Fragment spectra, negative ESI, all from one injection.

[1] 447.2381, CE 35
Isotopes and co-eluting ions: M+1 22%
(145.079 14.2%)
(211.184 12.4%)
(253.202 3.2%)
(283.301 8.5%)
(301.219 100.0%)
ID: Tentative composition C25H35O7-. RT 76.1 min.

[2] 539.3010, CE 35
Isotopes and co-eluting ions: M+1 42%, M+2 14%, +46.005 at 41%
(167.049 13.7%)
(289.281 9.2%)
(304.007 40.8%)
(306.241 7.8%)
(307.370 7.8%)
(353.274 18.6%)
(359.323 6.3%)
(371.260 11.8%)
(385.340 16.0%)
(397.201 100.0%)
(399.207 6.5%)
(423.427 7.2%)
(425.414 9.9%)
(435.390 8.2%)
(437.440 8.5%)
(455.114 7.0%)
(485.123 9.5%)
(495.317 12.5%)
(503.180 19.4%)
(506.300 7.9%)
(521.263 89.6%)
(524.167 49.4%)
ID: Tentative composition C32H43O7-. Much of the strong signal is not assigned to this ion. RT 73.9 min.

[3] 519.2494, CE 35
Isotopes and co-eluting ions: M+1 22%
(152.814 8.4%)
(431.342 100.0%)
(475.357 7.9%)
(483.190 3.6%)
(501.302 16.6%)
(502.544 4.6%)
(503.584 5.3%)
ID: Tentative composition C22H45ClO9P-. Another ion of the same compound would help confirm this. Much of the strong signal is not assigned to this ion. RT 79.2 min.

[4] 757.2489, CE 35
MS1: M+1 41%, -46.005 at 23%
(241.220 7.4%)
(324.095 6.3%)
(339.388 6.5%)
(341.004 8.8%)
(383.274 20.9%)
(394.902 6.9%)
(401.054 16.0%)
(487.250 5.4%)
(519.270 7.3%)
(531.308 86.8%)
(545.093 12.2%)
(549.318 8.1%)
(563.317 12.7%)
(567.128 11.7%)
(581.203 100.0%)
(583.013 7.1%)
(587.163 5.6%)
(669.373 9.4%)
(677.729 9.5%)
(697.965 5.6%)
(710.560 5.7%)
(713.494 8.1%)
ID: Tentative composition C41H41O14-. (p = 0.51). RT 75.0 min.
Annotated peaks: m/z 581.203 C31H33O11- | m/z 567.128 C32H23O10- | m/z 545.093 C25H21O14- | m/z 487.250 C31H35O5- | m/z 383.274 C29H35-

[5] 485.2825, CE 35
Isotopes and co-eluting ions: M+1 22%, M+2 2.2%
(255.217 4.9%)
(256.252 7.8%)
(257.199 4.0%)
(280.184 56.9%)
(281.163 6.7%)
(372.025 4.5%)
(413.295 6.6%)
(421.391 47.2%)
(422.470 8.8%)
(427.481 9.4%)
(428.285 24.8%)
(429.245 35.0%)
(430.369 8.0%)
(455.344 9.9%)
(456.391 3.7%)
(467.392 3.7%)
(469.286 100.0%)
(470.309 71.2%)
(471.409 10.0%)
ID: Tentative composition C29H42O4P-. A better scan would help confirm this. RT 79.8 min.

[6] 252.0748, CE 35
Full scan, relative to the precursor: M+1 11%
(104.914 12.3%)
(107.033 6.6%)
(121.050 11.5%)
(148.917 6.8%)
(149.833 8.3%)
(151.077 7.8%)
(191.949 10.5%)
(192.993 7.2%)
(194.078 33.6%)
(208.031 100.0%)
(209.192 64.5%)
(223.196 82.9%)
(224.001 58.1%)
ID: Tentative composition C16H11O3-. The selected precursor is its M+1 isotope peak. RT 75.2 min.

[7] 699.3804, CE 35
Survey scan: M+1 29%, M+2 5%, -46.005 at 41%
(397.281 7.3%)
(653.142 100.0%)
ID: Tentative composition C32H59O16-. Another ion of the same compound would help confirm this. Much of the strong signal is not assigned to this ion. RT 81.2 min.

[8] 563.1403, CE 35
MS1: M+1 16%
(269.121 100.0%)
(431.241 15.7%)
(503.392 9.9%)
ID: Tentative composition C26H27O14-. A better scan would help confirm this. Much of the strong signal is not assigned to this ion. RT 80.8 min.

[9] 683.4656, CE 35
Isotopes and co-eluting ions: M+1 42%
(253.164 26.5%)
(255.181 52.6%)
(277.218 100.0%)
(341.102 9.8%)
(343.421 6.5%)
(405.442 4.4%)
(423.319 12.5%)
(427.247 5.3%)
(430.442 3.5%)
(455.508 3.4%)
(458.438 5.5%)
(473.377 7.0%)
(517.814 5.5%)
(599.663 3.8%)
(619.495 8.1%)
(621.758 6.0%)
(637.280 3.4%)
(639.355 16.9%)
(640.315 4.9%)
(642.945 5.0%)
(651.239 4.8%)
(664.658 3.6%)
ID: Tentative composition C38H68O8P-. RT 80.3 min.

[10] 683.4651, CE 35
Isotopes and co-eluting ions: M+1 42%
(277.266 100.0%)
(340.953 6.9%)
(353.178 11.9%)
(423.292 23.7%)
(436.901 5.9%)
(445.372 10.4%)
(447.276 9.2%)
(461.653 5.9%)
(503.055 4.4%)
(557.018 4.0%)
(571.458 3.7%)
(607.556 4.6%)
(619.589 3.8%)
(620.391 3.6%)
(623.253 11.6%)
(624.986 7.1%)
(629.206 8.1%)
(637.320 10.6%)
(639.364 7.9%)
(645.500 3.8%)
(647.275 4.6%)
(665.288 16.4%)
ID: Tentative formulas, best first: C40H63N2O7- 0.18. RT 79.0 min.

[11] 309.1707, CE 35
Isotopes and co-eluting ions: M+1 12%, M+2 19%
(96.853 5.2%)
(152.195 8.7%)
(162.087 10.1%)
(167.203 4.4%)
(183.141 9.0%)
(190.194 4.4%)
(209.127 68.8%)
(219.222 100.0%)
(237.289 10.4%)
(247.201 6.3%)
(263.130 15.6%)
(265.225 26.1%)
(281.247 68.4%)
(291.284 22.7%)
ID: Tentative composition C17H25O5-. A better scan would help confirm this. Much of the strong signal is not assigned to this ion. RT 75.6 min.

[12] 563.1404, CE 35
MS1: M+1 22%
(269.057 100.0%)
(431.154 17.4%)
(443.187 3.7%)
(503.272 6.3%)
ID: Tentative composition C26H27O14-. A better scan would help confirm this. Much of the strong signal is not assigned to this ion. RT 75.9 min.

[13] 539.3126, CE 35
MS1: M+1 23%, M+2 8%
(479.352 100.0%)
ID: Tentative composition C31H43N2O6-. A better scan would help confirm this. Much of the strong signal is not assigned to this ion. RT 78.6 min.

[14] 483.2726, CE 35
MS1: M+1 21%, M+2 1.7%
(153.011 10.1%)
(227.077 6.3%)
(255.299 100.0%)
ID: Tentative composition C22H44O9P-. Much of the strong signal is not assigned to this ion. RT 80.4 min.

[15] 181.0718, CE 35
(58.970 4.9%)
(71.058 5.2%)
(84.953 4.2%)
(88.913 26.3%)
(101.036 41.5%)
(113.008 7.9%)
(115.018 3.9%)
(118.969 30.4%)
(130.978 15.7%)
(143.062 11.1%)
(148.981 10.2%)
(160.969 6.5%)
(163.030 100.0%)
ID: Tentative composition C6H13O6-. A better scan would help confirm this. Much of the strong signal is not assigned to this ion. The spectrum may be mixed. RT 78.4 min.

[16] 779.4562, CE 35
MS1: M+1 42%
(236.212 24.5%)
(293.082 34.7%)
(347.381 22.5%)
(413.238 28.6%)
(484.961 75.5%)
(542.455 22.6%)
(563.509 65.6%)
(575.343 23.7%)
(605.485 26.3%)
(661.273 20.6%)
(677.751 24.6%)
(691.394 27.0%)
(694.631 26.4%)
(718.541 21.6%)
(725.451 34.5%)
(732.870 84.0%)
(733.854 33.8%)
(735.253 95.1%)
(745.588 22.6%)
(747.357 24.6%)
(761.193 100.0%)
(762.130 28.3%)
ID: Tentative composition C42H67O13-. A better scan would help confirm this. Much of the strong signal is not assigned to this ion. RT 74.3 min.

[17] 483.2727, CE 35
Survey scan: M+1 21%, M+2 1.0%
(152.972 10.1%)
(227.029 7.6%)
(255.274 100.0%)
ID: Tentative composition C22H44O9P-. Much of the strong signal is not assigned to this ion. RT 79.9 min.

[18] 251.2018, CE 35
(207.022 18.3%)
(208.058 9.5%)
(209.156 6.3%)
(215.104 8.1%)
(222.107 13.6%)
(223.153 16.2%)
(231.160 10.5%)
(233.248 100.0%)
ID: Tentative composition C16H27O2-. Possibly formed in the source. The spectrum may be mixed. RT 77.9 min.

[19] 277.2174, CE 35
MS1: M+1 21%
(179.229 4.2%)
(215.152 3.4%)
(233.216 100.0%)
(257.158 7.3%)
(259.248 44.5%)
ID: Tentative composition C18H29O2-. Possibly formed in the source. Much of the strong signal is not assigned to this ion. RT 74.9 min.

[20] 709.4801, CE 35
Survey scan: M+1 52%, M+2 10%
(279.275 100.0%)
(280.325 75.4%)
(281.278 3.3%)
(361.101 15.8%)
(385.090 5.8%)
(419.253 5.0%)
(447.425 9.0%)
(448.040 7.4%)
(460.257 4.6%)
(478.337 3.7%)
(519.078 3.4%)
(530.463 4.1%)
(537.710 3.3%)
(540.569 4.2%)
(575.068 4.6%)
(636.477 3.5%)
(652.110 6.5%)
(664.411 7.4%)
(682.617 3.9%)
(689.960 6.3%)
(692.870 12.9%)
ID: Tentative composition C40H70O8P-. A better scan would help confirm this. Much of the strong signal is not assigned to this ion. RT 78.9 min.

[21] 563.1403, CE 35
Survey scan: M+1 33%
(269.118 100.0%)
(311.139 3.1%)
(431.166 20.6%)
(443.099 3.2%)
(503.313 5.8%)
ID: The ion is C26H27O14-. A better scan would help confirm this. (p = 0.91). RT 78.1 min.
Annotated peaks: m/z 269.118 C17H17O3-
Ranked candidates for C25H26O12 [M+HCOO]-: 6'-Malonyl-3-Glu Medicarpin (NMR), COc1ccc2c(c1)OC1c3ccc(OC4OC(COC(=O)CC(=O)O)C(O)C(O)C4O)cc3OCC21 (12%) | not listed (88%)

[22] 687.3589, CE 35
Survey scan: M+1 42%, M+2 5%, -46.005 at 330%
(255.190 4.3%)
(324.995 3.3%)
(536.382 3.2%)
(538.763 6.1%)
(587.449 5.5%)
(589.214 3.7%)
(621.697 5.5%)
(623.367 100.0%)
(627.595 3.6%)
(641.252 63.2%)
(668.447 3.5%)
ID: Tentative composition C34H55O14-. RT 76.7 min.

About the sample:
Listed for the study as a whole: Petroselinum crispum, blank sample
Mass spectrometer: LTQ-FT (Thermo Fisher Scientific)
Run details: tissue: shoot; organism: Petroselinum crispum; treatment: greenhouse grown, 15N labeled; cultivar: Paramount
Project: LC-MS analysis of parsley
